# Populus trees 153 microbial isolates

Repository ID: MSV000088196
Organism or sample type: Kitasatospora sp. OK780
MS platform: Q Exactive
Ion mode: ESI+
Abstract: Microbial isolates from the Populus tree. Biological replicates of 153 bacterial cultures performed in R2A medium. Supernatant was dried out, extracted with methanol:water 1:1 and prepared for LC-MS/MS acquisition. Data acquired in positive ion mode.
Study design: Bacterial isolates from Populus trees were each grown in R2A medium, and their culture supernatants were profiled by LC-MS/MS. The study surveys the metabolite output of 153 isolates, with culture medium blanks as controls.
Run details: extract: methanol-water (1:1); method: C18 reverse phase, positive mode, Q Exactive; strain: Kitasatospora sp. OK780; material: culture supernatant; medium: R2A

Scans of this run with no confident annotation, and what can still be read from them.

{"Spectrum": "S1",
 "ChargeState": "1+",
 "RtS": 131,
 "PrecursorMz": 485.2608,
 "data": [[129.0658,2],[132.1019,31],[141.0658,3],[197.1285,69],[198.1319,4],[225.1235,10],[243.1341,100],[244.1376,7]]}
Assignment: Best ion formula, uncertain: C22H37N4O8+. (p = 0.90).
Assigned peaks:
132.1019 = C6H14NO2+
197.1285 = C10H17N2O2+
225.1235 = C11H17N2O3+
243.1341 = C11H19N2O4+

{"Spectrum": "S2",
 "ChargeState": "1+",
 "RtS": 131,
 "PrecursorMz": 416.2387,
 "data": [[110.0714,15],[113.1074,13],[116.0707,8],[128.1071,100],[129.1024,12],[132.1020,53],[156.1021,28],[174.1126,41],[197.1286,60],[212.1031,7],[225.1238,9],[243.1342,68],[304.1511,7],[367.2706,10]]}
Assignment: C19H34N3O7+; most likely C19H33N3O7 as [M+H]+. No structure assigned. (p = 0.77).
Assigned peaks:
110.0714 = C5H8N3+
113.1074 = C6H13N2+
116.0707 = C5H10NO2+
128.1071 = C7H14NO+
132.1020 = C6H14NO2+
156.1021 = C8H14NO2+
174.1126 = C8H16NO3+
197.1286 = C10H17N2O2+
212.1031 = C9H14N3O3+
225.1238 = C11H17N2O3+
243.1342 = C11H19N2O4+
304.1511 = C12H22N3O6+

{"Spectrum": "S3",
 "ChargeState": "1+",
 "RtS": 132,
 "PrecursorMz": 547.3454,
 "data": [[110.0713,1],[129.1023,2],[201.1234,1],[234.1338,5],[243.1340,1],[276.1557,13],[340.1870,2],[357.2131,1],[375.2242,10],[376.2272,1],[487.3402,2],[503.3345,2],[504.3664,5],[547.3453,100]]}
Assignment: C24H47N6O8+; most likely C24H46N6O8 as [M+H]+. No structure assigned. This scan alone may not settle the call. (p = 0.78).
Chance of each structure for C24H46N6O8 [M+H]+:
CC(=O)N(O)CCCCN=C(O)CCC(=O)N(O)CCCCCN=C(O)CCC(=O)N(O)CCCCCN, p=0.06
NCCCCCN(O)C(=O)CCC(=O)NCCCCCN(O)C(=O)CCC(=O)NCCCCCN(O)C=O, p=0.05
not listed, p=0.89
Assigned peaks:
110.0713 = C5H8N3+
201.1234 = C9H17N2O3+
234.1338 = C10H20NO5+
243.1340 = C11H19N2O4+
276.1557 = C11H22N3O5+
340.1870 = C16H26N3O5+
357.2131 = C16H29N4O5+
375.2242 = C16H31N4O6+
547.3453 = C24H47N6O8+ precursor

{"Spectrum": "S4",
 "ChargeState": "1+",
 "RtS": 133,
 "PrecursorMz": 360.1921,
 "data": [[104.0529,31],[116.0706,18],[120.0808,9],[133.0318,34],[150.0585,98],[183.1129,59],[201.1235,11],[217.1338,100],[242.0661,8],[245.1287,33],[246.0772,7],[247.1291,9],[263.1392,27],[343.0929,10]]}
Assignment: C19H26N3O4+; most likely C19H25N3O4 as [M+H]+. No structure assigned. Likely class: Polypeptides. This scan alone may not settle the call. (p = 0.90).
Chance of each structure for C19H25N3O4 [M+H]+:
Pro-Phe-Pro, O=C(NC(Cc1ccccc1)C(=O)N1CCCC1C(=O)O)C1CCCN1, p=0.36
not listed, p=0.64
Assigned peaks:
116.0706 = C5H10NO2+
183.1129 = C9H15N2O2+
201.1235 = C9H17N2O3+
217.1338 = C13H17N2O+
245.1287 = C14H17N2O2+
246.0772 = C13H12NO4+
263.1392 = C14H19N2O3+

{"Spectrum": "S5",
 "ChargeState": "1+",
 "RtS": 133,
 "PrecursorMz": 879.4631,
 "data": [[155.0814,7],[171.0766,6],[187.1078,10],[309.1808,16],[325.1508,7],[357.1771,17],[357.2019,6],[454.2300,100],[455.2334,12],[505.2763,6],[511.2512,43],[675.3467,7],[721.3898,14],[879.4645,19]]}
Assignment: Low-mass fragments fit 171.0766 C7H11N2O3+, 155.0814 C7H11N2O2+.

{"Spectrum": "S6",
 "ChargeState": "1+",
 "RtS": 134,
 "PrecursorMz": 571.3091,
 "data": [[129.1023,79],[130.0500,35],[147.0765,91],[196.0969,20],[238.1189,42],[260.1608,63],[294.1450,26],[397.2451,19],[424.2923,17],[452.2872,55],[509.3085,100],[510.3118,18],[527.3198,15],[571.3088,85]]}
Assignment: Best ion formula, uncertain: C25H43N6O9+. (p = 0.56).
Assigned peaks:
130.0500 = C5H8NO3+
147.0765 = C5H11N2O3+
196.0969 = C10H14NO3+
238.1189 = C11H16N3O3+
260.1608 = C11H22N3O4+
294.1450 = C14H20N3O4+
509.3085 = C24H41N6O6+
527.3198 = C24H43N6O7+
571.3088 = C25H43N6O9+ precursor

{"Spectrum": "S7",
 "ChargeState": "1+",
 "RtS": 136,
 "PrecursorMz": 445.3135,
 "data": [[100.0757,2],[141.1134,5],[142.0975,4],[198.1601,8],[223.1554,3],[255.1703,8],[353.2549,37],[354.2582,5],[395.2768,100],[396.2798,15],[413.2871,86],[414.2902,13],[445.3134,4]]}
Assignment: Ranked ion formulas (unconfirmed): C22H46NaO7+ (51% of fragment height). Neutral losses: CH4O to 413.2871.

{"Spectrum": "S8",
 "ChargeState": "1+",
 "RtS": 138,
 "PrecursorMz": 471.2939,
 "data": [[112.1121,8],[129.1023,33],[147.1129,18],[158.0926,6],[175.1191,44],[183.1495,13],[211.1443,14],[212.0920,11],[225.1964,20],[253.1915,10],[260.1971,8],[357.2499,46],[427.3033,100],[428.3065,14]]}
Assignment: Neutral losses: CO2 to 427.3033. Low-mass fragments fit 158.0926 C6H12N3O2+, 147.1129 C6H15N2O2+, 112.1121 C7H14N+.

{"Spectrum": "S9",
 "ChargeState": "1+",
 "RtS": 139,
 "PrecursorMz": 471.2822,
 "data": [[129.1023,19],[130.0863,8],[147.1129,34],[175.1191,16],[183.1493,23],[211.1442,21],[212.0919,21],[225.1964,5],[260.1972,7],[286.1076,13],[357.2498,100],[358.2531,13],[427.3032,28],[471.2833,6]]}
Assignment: C22H39N4O7+; most likely C22H38N4O7 as [M+H]+. No structure assigned. (p = 0.79).
Assigned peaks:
130.0863 = C6H12NO2+
147.1129 = C6H15N2O2+
175.1191 = C6H15N4O2+
183.1493 = C10H19N2O+
211.1442 = C11H19N2O2+
212.0919 = C10H14NO4+
225.1964 = C13H25N2O+
260.1972 = C12H26N3O3+
357.2498 = C17H33N4O4+
471.2833 = C22H39N4O7+ precursor

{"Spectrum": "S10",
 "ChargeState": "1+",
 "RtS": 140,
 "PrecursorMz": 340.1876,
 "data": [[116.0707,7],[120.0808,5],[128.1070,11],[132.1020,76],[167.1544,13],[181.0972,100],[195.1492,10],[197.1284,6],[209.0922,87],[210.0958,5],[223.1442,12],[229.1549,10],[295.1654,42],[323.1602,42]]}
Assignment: C16H26N3O5+; most likely C16H25N3O5 as [M+H]+. No structure assigned. (p = 0.88).
Chance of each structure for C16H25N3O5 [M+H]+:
CCC(C)C(NC(=O)C1CCCN1C(=O)C1CCC(=O)N1)C(=O)O (in silico), p=0.07
CC(C)CC(NC(=O)C1CCCN1C(=O)C1CCC(=O)N1)C(=O)O (in silico), p=0.04
not listed, p=0.89
Assigned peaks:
116.0707 = C5H10NO2+
128.1070 = C7H14NO+
132.1020 = C6H14NO2+
167.1544 = C10H19N2+
181.0972 = C9H13N2O2+
195.1492 = C11H19N2O+
197.1284 = C10H17N2O2+
209.0922 = C10H13N2O3+
223.1442 = C12H19N2O2+
229.1549 = C11H21N2O3+
295.1654 = C15H23N2O4+
323.1602 = C16H23N2O5+

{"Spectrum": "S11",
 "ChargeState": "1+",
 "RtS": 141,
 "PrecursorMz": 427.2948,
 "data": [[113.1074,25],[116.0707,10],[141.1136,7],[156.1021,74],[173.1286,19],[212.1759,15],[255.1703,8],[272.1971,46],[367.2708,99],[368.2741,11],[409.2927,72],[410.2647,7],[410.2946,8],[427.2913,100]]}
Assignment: Low-mass fragments fit 173.1286 C8H17N2O2+, 156.1021 C8H14NO2+, 141.1136 C6H13N4+, 116.0707 C5H10NO2+, 113.1074 C6H13N2+.

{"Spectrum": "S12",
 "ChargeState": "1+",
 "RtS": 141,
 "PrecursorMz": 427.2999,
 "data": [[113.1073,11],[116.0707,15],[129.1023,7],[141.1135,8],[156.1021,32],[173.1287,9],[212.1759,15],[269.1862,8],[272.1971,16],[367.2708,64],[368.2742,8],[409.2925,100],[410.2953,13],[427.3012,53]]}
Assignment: Low-mass fragments fit 173.1287 C8H17N2O2+, 156.1021 C8H14NO2+, 141.1135 C6H13N4+, 116.0707 C5H10NO2+, 113.1073 C6H13N2+.

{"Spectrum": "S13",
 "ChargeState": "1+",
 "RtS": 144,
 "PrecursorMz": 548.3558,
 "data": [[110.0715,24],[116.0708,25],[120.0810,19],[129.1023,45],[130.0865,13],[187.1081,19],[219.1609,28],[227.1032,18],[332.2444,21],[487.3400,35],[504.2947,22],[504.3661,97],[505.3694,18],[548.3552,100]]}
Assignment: Neutral losses: CO2 to 504.3661. Low-mass fragments fit 130.0865 C6H12NO2+, 116.0708 C5H10NO2+, 110.0715 C5H8N3+.

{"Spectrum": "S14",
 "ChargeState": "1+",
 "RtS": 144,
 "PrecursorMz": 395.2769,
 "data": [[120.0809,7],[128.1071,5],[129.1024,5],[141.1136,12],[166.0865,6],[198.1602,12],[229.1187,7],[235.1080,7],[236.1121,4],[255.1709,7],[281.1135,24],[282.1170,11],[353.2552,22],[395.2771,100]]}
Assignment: The ion is C19H35N6O3+. Another ion of the same compound would help confirm this. (p = 0.96).
Assigned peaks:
128.1071 = C7H14NO+
141.1136 = C6H13N4+
166.0865 = C9H12NO2+
198.1602 = C10H20N3O+
235.1080 = C12H15N2O3+
255.1709 = C13H23N2O3+
353.2552 = C18H33N4O3+
395.2771 = C19H35N6O3+ precursor

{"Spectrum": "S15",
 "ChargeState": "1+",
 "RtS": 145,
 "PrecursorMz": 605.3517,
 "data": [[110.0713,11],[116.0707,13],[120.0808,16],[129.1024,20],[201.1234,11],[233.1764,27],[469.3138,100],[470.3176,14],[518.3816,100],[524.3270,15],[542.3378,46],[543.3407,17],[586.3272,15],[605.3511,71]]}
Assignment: Best ion formula, uncertain: C26H49N6O10+. This scan alone may not settle the call.
